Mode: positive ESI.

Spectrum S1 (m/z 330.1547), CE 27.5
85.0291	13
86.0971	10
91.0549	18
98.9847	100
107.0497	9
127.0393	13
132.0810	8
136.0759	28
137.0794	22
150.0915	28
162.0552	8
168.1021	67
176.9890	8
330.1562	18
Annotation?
Best ion formula, uncertain: C15H24NO7+.
Peaks:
330.1562 = C15H24NO7+ (precursor)
168.1021 = C9H14NO2+
162.0552 = C9H8NO2+
150.0915 = C9H12NO+
136.0759 = C8H10NO+
132.0810 = C9H10N+
127.0393 = C6H7O3+
107.0497 = C7H7O+
91.0549 = C7H7+
86.0971 = C5H12N+
85.0291 = C4H5O2+

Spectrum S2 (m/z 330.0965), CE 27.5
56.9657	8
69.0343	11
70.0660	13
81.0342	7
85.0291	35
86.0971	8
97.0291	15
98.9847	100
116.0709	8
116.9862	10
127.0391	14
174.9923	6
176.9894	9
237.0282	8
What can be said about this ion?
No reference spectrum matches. No formula scored well. Small ions: 127.0391 C6H7O3+, 116.0709 C5H10NO2+, 97.0291 C5H5O2+, 86.0971 C5H12N+, 85.0291 C4H5O2+, 81.0342 C5H5O+.

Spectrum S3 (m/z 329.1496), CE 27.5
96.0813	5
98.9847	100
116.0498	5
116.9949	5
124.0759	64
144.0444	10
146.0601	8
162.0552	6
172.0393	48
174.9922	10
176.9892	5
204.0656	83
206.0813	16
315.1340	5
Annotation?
Ion C18H21N2O4+, likely [M+H]+ of C18H20N2O4; structure open.
Peaks:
315.1340 = C17H19N2O4+
206.0813 = C11H12NO3+
204.0656 = C11H10NO3+
172.0393 = C10H6NO2+
162.0552 = C9H8NO2+
146.0601 = C9H8NO+
144.0444 = C9H6NO+
124.0759 = C7H10NO+
116.0498 = C8H6N+
96.0813 = C6H10N+

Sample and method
Study organism: Causonis japonica
Mass spectrometer: Q Exactive
Data set: Reference metabolome of Causonis japonica, several tissues, redundant spectra removed
